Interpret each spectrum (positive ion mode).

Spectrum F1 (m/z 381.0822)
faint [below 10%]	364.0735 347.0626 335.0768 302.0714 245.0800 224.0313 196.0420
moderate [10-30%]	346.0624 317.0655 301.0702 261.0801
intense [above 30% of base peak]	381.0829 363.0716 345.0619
Mass differences fit H2O to 363.0716, 2 H2O to 345.0619, CH2O2 + H2O to 317.0655. Candidate ion formulas, none certain: C15H17ClF3N2O4+ (score 0.13, explains 92%). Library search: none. Elutes at 124 s.

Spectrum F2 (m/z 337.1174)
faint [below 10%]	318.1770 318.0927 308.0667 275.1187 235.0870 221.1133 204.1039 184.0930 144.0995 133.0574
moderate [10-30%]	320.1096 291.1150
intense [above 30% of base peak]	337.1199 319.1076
Mass differences fit H2O to 319.1076. Peaks explained: 319.1076 C19H15N2O3+, 275.1187 C18H15N2O+. C19H17N2O4+; most likely C19H16N2O4 as [M+H]+. No structure assigned. Elutes at 158 s.

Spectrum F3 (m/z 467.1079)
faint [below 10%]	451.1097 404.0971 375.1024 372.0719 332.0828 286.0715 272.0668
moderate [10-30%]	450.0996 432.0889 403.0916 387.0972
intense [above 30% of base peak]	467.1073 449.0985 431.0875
Mass differences fit H2O to 449.0985, 2 H2O to 431.0875, CH2O2 + H2O to 403.0916. Candidate ion formulas, none certain: C20H20FN2O10+ (score 0.21, explains 84%). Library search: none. Elutes at 156 s.

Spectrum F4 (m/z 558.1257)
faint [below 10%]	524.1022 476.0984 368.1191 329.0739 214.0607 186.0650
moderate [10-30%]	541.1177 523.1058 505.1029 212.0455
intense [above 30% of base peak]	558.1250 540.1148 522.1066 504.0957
Mass differences fit H2O to 540.1148, 3 H2O to 504.0957. Candidate ion formulas, none certain: C30H19F3N3O5+ (score 0.23, explains 88%). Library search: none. Elutes at 143 s.

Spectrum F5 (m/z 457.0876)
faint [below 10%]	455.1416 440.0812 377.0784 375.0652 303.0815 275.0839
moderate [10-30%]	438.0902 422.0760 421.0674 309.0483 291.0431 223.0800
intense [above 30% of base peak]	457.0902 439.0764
Mass differences fit H2O to 439.0764, 2 H2O to 421.0674. Candidate ion formulas, none certain: C19H19F2N2O7S+ (score 0.21, explains 88%). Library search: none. Elutes at 113 s.

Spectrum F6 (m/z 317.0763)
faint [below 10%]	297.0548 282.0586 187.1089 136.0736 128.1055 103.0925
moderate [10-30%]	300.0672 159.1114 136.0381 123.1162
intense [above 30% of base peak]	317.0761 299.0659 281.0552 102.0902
Mass differences fit H2O to 299.0659, 2 H2O to 281.0552. By mass alone: 123.1162 C9H15+. No formula scored well. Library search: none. Elutes at 137 s.

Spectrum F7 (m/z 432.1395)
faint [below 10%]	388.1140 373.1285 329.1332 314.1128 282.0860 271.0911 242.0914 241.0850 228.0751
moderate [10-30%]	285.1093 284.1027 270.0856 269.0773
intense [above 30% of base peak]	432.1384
Mass differences fit C6H10O5 to 270.0856. Candidate ion formulas, none certain: C20H22N3O8+ (score 0.29, explains 100%). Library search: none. Elutes at 145 s.

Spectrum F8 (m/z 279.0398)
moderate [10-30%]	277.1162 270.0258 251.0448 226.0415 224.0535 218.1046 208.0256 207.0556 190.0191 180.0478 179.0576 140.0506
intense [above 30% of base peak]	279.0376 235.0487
Mass differences fit CO to 251.0448, CO2 to 235.0487. No formula scored well. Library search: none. Elutes at 115 s.

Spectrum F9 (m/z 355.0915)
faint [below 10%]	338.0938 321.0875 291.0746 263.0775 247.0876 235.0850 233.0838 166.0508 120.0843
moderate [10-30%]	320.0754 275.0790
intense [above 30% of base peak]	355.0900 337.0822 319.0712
Mass differences fit 2 H2O to 319.0712. Fragment formulas: 337.0822 C18H13N2O5+, 319.0712 C18H11N2O4+, 291.0746 C17H11N2O3+, 247.0876 C16H11N2O+, 235.0850 C15H11N2O+. C18H15N2O6+; most likely C18H14N2O6 as [M+H]+. No structure assigned. Elutes at 159 s.
Chance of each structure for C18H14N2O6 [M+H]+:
pyrazolofluostatin B, CC1(O)c2[nH]nc3c(O)c4c(c(c23)C(O)C1O)C(=O)c1cccc(O)c1-4 (17%)
none of these (83%)

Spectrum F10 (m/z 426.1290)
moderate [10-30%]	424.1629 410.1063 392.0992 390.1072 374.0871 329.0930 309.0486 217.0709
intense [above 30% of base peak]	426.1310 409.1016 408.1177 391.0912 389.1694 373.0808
Mass differences fit NH3 to 409.1016, H2O to 408.1177, H2O + NH3 to 391.0912, 2 H2O to 390.1072. Candidate ion formulas, none certain: C19H19F3N3O5+ (score 0.71, explains 80%); C18H26ClNNaO7+ (score 0.26, explains 75%). Top candidate: [M+H]+ of C19H18F3N3O5. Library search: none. Elutes at 147 s.

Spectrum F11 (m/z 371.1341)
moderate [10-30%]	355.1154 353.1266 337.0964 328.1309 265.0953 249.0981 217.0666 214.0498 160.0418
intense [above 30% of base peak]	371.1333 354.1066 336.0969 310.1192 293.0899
Mass differences fit NH3 to 354.1066, H2O + NH3 to 336.0969. Candidate ion formulas, none certain: C13H24N4NaO5S+ (score 0.36, explains 95%). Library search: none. Elutes at 137 s.

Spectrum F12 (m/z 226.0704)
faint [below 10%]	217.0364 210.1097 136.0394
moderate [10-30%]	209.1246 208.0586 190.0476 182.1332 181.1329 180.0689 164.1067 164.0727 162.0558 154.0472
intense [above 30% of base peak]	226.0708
Mass differences fit H2O to 208.0586. C10H12NO5+; most likely C10H11NO5 as [M+H]+. No structure assigned. Elutes at 122 s.

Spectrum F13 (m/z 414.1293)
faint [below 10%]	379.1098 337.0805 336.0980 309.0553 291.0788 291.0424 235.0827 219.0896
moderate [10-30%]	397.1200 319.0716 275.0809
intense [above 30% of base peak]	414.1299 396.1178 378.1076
Mass differences fit H2O to 396.1178, 2 H2O to 378.1076. Candidate ion formulas, none certain: C18H22F2N3O4S+ (score 0.83, explains 89%); C18H25NO8P+ (score 0.16, explains 79%). Top candidate: [M+H]+ of C18H21F2N3O4S. If C18H22F2N3O4S+: peaks explained: 396.1178 C18H20F2N3O3S+, 378.1076 C18H18F2N3O2S+, 319.0716 C16H13F2N2OS+. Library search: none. Elutes at 115 s.

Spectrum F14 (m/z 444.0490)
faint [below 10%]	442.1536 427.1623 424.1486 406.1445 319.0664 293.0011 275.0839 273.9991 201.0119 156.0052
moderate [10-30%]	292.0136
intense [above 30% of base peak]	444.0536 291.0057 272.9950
Candidate ion formulas, none certain: C18H19ClNO8S+ (score 0.10, explains 67%). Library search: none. Elutes at 148 s.

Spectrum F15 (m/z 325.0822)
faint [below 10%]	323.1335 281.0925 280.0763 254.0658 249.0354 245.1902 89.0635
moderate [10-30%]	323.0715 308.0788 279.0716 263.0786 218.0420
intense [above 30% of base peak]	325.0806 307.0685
Mass differences fit CO2 to 281.0925. Tentative composition C17H13N2O5+. Elutes at 132 s.

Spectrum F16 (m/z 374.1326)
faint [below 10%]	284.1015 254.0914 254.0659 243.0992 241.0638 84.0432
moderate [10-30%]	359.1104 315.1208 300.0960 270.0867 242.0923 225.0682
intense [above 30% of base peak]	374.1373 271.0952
Candidate ion formulas, none certain: C16H19F3N3O4+ (score 0.18, explains 86%); C18H20N3O6+ (score 0.17, explains 83%). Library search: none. Elutes at 145 s.

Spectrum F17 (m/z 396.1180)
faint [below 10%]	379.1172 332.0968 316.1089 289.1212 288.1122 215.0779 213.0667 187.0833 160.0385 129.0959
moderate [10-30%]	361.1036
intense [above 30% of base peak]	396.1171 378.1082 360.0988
Mass differences fit H2O to 378.1082. Tentative composition C20H18N3O6+. Another ion of the same compound would help confirm this. Elutes at 160 s.

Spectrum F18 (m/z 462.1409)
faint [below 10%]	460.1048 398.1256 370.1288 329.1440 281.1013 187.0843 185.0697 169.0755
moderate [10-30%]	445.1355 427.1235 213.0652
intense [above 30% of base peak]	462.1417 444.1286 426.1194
Mass differences fit H2O to 444.1286, 2 H2O to 426.1194, CH2O2 + H2O to 398.1256. Fragments: 444.1286 C23H18N5O5+, 426.1194 C23H16N5O4+, 398.1256 C22H16N5O3+, 213.0652 C12H9N2O2+, 185.0697 C11H9N2O+, 169.0755 C11H9N2+. Tentative composition C23H20N5O6+. Elutes at 142 s.

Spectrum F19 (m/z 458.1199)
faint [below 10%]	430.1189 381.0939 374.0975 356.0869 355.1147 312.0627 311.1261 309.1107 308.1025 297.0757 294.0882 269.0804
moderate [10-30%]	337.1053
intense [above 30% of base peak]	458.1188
Mass differences fit C6H10O4 to 312.0627. Candidate ion formulas, none certain: C22H24N3O4S2+ (score 0.20, explains 95%). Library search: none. Elutes at 139 s.

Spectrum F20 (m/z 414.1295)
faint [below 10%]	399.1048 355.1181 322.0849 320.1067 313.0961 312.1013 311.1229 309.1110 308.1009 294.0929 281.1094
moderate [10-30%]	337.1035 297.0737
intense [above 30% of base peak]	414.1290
No formula scored well. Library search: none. Elutes at 149 s.

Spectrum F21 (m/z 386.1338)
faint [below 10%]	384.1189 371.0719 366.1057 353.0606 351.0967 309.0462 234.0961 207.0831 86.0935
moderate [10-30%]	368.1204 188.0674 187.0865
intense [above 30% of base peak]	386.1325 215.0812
Mass differences fit H2O + NH3 to 351.0967. No formula scored well. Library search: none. Elutes at 161 s.

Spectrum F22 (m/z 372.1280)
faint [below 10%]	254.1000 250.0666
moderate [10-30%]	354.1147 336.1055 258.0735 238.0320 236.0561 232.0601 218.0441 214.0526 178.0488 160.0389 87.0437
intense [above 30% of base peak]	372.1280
Mass differences fit 2 H2O to 336.1055. By mass alone: 87.0437 C4H7O2+. No formula scored well. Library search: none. Elutes at 134 s.

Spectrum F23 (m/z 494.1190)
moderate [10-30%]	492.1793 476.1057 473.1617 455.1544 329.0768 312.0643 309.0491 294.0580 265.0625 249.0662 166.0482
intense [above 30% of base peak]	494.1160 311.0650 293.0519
Mass differences fit H2O to 476.1057. Candidate ion formulas, none certain: C22H19F3N3O7+ (score 0.17, explains 85%). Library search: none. Elutes at 150 s.

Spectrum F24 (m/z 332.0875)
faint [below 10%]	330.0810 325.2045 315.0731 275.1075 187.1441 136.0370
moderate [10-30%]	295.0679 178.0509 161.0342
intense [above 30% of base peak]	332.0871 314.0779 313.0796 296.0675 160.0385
Mass differences fit H2O to 314.0779. Tentative composition C15H14N3O6+. Elutes at 128 s.

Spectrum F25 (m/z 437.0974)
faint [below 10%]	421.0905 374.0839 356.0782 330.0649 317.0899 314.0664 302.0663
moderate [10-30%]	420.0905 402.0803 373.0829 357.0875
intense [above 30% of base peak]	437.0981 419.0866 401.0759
Mass differences fit H2O to 419.0866, 2 H2O to 401.0759. No formula scored well. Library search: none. Elutes at 154 s.

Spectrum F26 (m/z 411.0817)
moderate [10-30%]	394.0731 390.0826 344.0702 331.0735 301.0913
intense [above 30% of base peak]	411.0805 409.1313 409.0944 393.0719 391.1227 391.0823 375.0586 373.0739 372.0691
Mass differences fit H2O to 393.0719, 2 H2O to 375.0586. No formula scored well. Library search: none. Elutes at 151 s.

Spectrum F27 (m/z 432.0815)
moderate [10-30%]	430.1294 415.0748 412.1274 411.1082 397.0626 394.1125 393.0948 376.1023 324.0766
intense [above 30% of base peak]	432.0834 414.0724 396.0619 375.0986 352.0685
Candidate ion formulas, none certain: C23H15FN3O3S+ (score 0.16, explains 49%). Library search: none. Elutes at 151 s.

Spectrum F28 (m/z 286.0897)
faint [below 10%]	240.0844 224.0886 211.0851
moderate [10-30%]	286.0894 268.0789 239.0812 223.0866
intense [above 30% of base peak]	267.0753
C15H13N2O4+; most likely C15H12N2O4 as [M+H]+. No structure assigned. What was isolated is the M+1 isotope of that ion. Elutes at 141 s.

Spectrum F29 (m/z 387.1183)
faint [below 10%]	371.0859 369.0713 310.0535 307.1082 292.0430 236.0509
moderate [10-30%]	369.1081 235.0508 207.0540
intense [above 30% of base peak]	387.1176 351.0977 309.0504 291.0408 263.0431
Mass differences fit H2O to 369.1081, 2 H2O to 351.0977, C6H12O6 to 207.0540. No formula scored well. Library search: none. Elutes at 125 s.

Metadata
Source: Homo sapiens
MS platform: maXis
Study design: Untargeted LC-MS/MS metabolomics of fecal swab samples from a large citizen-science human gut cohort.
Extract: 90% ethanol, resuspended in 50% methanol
Clinical group: unhealthy (not otherwise specified)
Material: feces
Dataset: AmericanGut3K dataset
MassIVE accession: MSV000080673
